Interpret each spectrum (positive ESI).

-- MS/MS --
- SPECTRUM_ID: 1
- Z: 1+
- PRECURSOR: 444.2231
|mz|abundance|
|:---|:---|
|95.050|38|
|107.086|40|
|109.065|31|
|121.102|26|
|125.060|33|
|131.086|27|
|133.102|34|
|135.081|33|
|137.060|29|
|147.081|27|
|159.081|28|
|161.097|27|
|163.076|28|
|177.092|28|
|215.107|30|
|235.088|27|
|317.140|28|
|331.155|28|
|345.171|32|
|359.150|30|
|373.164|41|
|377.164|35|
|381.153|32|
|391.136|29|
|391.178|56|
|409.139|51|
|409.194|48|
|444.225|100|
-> Likely formula C21H30O9 ([M+NH4]+, ion C21H34NO9+). A better scan would help confirm this. Elutes at 5.6 min.
Peaks: m/z 444.225 C21H34NO9+ (precursor); m/z 359.150 C20H23O6+ (CH11NO3 lost); m/z 345.171 C20H25O5+ (CH9NO4 lost); m/z 331.155 C19H23O5+; m/z 317.140 C18H21O5+; m/z 215.107 C14H15O2+; m/z 177.092 C11H13O2+; m/z 163.076 C10H11O2+; m/z 161.097 C11H13O+; m/z 159.081 C11H11O+; m/z 147.081 C10H11O+; m/z 137.060 C8H9O2+; m/z 135.081 C9H11O+; m/z 131.086 C10H11+; m/z 125.060 C7H9O2+; m/z 109.065 C7H9O+; m/z 107.086 C8H11+; m/z 95.050 C6H7O+

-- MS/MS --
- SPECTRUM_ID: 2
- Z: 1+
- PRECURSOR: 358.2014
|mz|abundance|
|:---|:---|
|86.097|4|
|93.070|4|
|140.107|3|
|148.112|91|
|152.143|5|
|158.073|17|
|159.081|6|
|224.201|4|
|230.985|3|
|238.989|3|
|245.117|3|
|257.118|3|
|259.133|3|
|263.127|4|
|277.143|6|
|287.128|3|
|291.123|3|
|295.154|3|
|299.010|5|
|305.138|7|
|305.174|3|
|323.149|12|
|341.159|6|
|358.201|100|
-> Best ion formula, uncertain: C21H28NO4+. This ion alone may not settle the call. Elutes at 5.2 min.
Peaks: m/z 358.201 C21H28NO4+ (precursor); m/z 159.081 C11H11O+; m/z 158.073 C11H10O+•; m/z 152.143 C10H18N+; m/z 148.112 C10H14N+; m/z 86.097 C5H12N+

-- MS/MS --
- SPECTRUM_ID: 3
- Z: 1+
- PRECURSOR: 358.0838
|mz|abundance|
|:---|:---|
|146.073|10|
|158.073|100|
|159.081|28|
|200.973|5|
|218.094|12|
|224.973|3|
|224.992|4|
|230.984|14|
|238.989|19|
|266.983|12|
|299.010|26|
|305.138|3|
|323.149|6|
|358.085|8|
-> Reads as calcium adduct ion (CaC10H24NO8S+). Elutes at 5.4 min.

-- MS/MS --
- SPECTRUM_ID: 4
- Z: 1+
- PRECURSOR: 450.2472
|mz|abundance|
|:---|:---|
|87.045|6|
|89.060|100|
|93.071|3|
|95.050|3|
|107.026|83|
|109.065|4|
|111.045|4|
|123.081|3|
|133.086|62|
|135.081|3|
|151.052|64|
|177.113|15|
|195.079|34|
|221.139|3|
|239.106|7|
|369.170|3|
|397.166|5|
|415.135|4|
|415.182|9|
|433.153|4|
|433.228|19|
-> Likely OCCOCCOCCOCCOCCOCCOCCOCCOCCCl (C18H37ClO9, [M+NH4]+). Elutes at 5.2 min.
Possible structures for C18H37ClO9 [M+NH4]+ (probability): OCCOCCOCCOCCOCCOCCOCCOCCOCCCl (76%); none of these (24%)
Peaks: m/z 239.106 C10H20ClO4+ (piece *CCOCCOCCOCCOCCCl); m/z 195.079 C8H16ClO3+ (piece *CCOCCOCCOCCCl); m/z 177.113 C8H17O4+ (piece *CCOCCOCCOCCO); m/z 151.052 C6H12ClO2+ (piece *CCOCCOCCCl); m/z 111.045 C6H7O2+; m/z 107.026 C4H8ClO+ (piece *CCOCCCl); m/z 89.060 C4H9O2+ (piece *CCOCCO); m/z 87.045 C4H7O2+

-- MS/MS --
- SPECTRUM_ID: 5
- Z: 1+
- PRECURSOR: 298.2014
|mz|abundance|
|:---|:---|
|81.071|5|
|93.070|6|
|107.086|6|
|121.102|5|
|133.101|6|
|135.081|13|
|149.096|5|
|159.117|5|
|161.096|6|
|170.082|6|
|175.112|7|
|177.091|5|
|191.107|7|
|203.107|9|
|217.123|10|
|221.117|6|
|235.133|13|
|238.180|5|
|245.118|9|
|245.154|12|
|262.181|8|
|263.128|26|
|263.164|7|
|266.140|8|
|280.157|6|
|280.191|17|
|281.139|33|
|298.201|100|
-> Best ion formula, uncertain: C16H28NO4+. Elutes at 5.5 min.
Peaks: m/z 298.201 C16H28NO4+ (precursor); m/z 280.191 C16H26NO3+ (H2O lost); m/z 262.181 C16H24NO2+ (2 H2O lost); m/z 245.154 C16H21O2+ (2 H2O + NH3 lost); m/z 238.180 C14H24NO2+ (C2H4O2 lost); m/z 235.133 C14H19O3+ (C2H9NO lost); m/z 221.117 C13H17O3+ (C3H11NO lost); m/z 217.123 C14H17O2+ (C2H11NO2 lost); m/z 203.107 C13H15O2+ (C3H13NO2 lost); m/z 170.082 C8H12NO3+; m/z 161.096 C11H13O+; m/z 159.117 C12H15+; m/z 149.096 C10H13O+; m/z 135.081 C9H11O+; m/z 107.086 C8H11+; m/z 93.070 C7H9+; m/z 81.071 C6H9+

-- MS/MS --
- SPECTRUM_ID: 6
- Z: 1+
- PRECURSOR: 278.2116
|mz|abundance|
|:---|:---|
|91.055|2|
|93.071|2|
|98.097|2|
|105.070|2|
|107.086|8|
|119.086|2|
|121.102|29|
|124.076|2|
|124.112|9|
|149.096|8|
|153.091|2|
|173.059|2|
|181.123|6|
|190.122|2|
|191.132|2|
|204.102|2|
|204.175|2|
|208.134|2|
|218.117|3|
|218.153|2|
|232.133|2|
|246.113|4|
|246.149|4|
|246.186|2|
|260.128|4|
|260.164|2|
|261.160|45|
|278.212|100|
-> Composition C17H28NO2+; not identified further. Elutes at 5.2 min.
Peaks: m/z 278.212 C17H28NO2+ (precursor); m/z 246.186 C16H24NO+ (CH4O lost); m/z 208.134 C12H18NO2+ (C5H10 lost); m/z 204.175 C14H22N+ (C3H6O2 lost); m/z 181.123 C11H17O2+ (C6H11N lost); m/z 153.091 C9H13O2+; m/z 149.096 C10H13O+; m/z 124.112 C8H14N+; m/z 124.076 C7H10NO+; m/z 119.086 C9H11+; m/z 107.086 C8H11+; m/z 105.070 C8H9+; m/z 98.097 C6H12N+; m/z 93.071 C7H9+

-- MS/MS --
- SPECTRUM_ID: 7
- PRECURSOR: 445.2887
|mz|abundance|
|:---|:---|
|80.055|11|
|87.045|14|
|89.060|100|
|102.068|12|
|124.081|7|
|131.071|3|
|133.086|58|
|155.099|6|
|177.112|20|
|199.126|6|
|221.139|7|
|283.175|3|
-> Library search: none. No formula scored well. Small ions: 89.060 C4H9O2+, 87.045 C4H7O2+. Commonly read as 89.060 (polyethylene glycol unit), though other structures fit. Elutes at 5.3 min.

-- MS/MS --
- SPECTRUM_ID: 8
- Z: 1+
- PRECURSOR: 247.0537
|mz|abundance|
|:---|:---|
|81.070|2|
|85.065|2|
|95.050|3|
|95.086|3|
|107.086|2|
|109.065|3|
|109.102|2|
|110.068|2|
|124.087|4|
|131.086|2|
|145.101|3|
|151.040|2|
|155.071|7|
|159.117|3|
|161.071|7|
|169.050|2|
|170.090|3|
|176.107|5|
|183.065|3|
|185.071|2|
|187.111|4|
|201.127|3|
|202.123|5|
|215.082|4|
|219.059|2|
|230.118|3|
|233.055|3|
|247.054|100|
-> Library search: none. No formula scored well. Mass differences fit CO to 219.059. Small ions: 161.071 C9H9N2O+, 131.086 C10H11+, 109.065 C7H9O+, 95.050 C6H7O+, 81.070 C6H9+. Elutes at 5.2 min.

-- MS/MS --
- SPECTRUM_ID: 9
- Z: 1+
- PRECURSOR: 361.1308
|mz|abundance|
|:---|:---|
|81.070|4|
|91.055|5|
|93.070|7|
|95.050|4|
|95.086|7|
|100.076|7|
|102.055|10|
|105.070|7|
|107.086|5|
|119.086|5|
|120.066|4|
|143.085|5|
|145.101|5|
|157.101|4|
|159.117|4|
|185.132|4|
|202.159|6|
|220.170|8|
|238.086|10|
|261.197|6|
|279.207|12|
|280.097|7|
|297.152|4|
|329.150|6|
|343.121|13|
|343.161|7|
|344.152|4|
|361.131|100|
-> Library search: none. No formula scored well. Mass differences fit H2O to 343.121. Small ions: 159.117 C12H15+, 120.066 C4H10NO3+, 119.086 C9H11+, 107.086 C8H11+, 105.070 C8H9+, 102.055 C4H8NO2+, 100.076 C5H10NO+, 95.086 C7H11+, 95.050 C6H7O+, 93.070 C7H9+, 91.055 C7H7+, 81.070 C6H9+. Commonly read as 91.055 (benzyl or tropylium), though other structures fit. Elutes at 5.0 min.

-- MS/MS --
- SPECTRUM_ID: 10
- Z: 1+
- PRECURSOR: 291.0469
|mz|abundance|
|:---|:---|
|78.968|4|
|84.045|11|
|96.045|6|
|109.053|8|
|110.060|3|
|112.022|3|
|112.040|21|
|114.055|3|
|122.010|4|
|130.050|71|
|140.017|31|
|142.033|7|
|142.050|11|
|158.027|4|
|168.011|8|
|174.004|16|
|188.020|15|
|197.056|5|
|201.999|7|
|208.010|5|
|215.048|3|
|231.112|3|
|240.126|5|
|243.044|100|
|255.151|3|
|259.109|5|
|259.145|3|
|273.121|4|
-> Likely formula C10H14N2O4S2 ([M+H]+, ion C10H15N2O4S2+). Likely class: Carboxylic acids and derivatives. Elutes at 5.0 min.
Peaks: m/z 243.044 C9H11N2O4S+ (CH4S lost); m/z 208.010 C6H10NO3S2+ (C4H5NO lost); m/z 201.999 C7H8NO2S2+ (C3H7NO2 lost); m/z 197.056 C8H9N2O4+ (C2H6S2 lost); m/z 188.020 C7H10NOS2+; m/z 174.004 C6H8NOS2+; m/z 168.011 C7H6NO2S+; m/z 142.050 C6H8NO3+; m/z 142.033 C6H8NOS+; m/z 140.017 C6H6NOS+; m/z 130.050 C5H8NO3+; m/z 122.010 C3H8NS2+; m/z 112.040 C5H6NO2+; m/z 96.045 C5H6NO+; m/z 84.045 C4H6NO+; m/z 78.968 CH3S2+

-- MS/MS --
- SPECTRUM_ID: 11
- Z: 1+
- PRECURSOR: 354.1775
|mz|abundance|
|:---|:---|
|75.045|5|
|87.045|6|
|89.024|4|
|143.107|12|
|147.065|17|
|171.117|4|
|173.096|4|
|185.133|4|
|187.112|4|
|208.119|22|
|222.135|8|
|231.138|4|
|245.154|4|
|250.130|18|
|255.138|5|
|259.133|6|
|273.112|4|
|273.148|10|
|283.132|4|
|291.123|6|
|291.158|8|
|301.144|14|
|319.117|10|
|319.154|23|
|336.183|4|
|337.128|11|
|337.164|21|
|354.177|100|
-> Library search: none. No formula scored well. Mass differences fit C5H8O4 to 222.135, C6H10O4 to 208.119. Small ions: 147.065 C6H11O4+, 143.107 C8H15O2+, 89.024 C3H5O3+, 87.045 C4H7O2+, 75.045 C3H7O2+. Elutes at 5.2 min.

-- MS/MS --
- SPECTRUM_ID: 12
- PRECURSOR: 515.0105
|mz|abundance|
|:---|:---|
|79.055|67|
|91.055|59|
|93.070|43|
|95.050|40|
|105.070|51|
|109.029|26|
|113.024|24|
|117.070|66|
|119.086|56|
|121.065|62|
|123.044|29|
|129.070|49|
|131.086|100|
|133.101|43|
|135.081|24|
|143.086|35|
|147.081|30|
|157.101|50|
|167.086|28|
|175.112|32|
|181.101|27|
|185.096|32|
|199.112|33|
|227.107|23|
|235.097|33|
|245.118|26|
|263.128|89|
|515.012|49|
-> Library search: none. No formula scored well. Small ions: 143.086 C11H11+, 135.081 C9H11O+, 131.086 C10H11+, 129.070 C10H9+, 123.044 C7H7O2+, 121.065 C8H9O+, 119.086 C9H11+, 117.070 C9H9+, 113.024 C5H5O3+, 109.029 C6H5O2+, 105.070 C8H9+, 95.050 C6H7O+, 93.070 C7H9+, 91.055 C7H7+, 79.055 C6H7+. Commonly read as 91.055 (benzyl or tropylium), though other structures fit. Elutes at 5.5 min.

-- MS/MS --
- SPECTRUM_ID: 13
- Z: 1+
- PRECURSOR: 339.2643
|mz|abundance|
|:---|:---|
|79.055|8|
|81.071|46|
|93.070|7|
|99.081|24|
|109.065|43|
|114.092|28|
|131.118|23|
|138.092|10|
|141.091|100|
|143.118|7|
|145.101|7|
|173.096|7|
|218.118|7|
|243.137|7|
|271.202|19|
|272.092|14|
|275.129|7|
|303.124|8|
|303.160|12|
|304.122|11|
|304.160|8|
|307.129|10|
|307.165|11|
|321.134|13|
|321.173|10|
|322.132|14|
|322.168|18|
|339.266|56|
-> Best ion formula, uncertain: C19H35N2O3+. Elutes at 5.2 min.
Peaks: m/z 339.266 C19H35N2O3+ (precursor); m/z 271.202 C14H27N2O3+ (C5H8 lost); m/z 173.096 C12H13O+; m/z 143.118 C7H15N2O+; m/z 141.091 C8H13O2+; m/z 138.092 C8H12NO+; m/z 131.118 C6H15N2O+; m/z 114.092 C6H12NO+; m/z 109.065 C7H9O+; m/z 99.081 C6H11O+; m/z 93.070 C7H9+; m/z 81.071 C6H9+; m/z 79.055 C6H7+

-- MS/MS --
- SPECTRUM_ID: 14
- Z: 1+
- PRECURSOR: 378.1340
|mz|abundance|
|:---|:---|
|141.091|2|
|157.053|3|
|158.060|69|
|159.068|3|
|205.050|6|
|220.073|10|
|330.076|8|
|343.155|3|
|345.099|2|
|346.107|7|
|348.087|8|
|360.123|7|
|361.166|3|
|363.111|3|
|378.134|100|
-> Likely formula C22H19NO5 ([M+H]+, ion C22H20NO5+). Elutes at 5.3 min.
Peaks: m/z 378.134 C22H20NO5+ (precursor); m/z 330.076 C20H12NO4+ (C2H8O lost); m/z 220.073 C12H12O4+•; m/z 205.050 C11H9O4+; m/z 158.060 C10H8NO+

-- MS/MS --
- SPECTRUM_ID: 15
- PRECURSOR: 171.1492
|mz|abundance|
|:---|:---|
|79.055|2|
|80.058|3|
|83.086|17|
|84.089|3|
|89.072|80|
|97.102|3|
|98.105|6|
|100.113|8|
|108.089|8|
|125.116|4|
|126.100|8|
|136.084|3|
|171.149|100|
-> Likely formula C9H18N2O ([M+H]+, ion C9H19N2O+). Elutes at 5.6 min.
Possible structures for C9H18N2O [M+H]+ (probability): 2-amino-N-cyclohexylpropanamide, CC(N)C(=O)NC1CCCCC1 (7%); 2-(methylamino)-N-(1-methylcyclopentyl)acetamide, CNCC(=O)NC1(C)CCCC1 (4%); 1-Cyclohexyl-3-ethylurea, CCNC(=O)NC1CCCCC1 (4%); none of these (85%)
Peaks: m/z 171.149 C9H19N2O+ (precursor); m/z 100.113 C6H14N+ (C3H5NO lost); m/z 89.072 C3H9N2O+ (C6H10 lost); m/z 83.086 C6H11+ (C3H8N2O lost)

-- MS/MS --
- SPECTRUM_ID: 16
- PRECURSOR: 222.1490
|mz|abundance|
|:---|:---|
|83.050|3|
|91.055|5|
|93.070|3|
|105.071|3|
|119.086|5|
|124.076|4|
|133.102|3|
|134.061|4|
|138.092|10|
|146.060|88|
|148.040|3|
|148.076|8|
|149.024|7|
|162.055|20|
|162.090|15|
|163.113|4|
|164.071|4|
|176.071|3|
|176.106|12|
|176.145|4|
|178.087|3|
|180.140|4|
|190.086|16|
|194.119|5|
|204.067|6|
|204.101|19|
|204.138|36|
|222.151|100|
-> Best ion formula, uncertain: C13H20NO2+. Elutes at 5.3 min.

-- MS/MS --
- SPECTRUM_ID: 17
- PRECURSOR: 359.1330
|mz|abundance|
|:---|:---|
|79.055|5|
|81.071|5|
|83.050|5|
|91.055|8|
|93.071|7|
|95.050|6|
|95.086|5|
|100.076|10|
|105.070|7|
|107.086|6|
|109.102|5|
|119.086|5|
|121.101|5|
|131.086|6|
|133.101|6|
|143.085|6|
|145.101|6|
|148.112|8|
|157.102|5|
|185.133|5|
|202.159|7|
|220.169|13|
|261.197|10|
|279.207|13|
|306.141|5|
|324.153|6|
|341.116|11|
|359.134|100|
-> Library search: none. No formula scored well. Small ions: 157.102 C12H13+, 131.086 C10H11+, 119.086 C9H11+, 109.102 C8H13+, 107.086 C8H11+, 105.070 C8H9+, 100.076 C5H10NO+, 95.086 C7H11+, 95.050 C6H7O+, 93.071 C7H9+, 91.055 C7H7+, 83.050 C5H7O+, 81.071 C6H9+, 79.055 C6H7+. Commonly read as 91.055 (benzyl or tropylium), though other structures fit. Elutes at 5.0 min.

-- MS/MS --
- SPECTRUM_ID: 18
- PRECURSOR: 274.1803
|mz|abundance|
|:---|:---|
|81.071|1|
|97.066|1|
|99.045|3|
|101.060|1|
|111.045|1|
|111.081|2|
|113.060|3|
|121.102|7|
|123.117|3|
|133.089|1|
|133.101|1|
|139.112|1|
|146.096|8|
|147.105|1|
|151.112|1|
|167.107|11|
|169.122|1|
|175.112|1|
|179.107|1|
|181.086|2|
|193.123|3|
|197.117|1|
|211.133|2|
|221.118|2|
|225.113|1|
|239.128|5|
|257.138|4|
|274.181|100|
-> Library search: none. No formula scored well. Small ions: 151.112 C10H15O+, 139.112 C9H15O+, 123.117 C9H15+, 113.060 C6H9O2+, 111.081 C7H11O+, 111.045 C6H7O2+, 101.060 C5H9O2+, 99.045 C5H7O2+, 97.066 C6H9O+, 81.071 C6H9+. Elutes at 5.1 min.

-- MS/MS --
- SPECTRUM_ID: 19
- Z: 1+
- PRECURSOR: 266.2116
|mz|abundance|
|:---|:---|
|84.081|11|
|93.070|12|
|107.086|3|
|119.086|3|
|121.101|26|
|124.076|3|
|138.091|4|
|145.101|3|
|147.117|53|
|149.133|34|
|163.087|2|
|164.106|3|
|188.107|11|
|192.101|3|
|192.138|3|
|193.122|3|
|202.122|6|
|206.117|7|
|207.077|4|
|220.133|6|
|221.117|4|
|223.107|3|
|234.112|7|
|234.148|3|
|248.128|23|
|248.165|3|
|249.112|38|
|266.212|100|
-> Best ion formula, uncertain: C16H28NO2+. Elutes at 5.0 min.
Peaks: m/z 266.212 C16H28NO2+ (precursor); m/z 193.122 C12H17O2+ (C4H11N lost); m/z 192.138 C12H18NO+ (C4H10O lost); m/z 149.133 C11H17+; m/z 147.117 C11H15+; m/z 138.091 C8H12NO+; m/z 124.076 C7H10NO+; m/z 119.086 C9H11+; m/z 107.086 C8H11+; m/z 93.070 C7H9+; m/z 84.081 C5H10N+

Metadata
Source given for the study: environmental samples
Instrument: Q Exactive
Run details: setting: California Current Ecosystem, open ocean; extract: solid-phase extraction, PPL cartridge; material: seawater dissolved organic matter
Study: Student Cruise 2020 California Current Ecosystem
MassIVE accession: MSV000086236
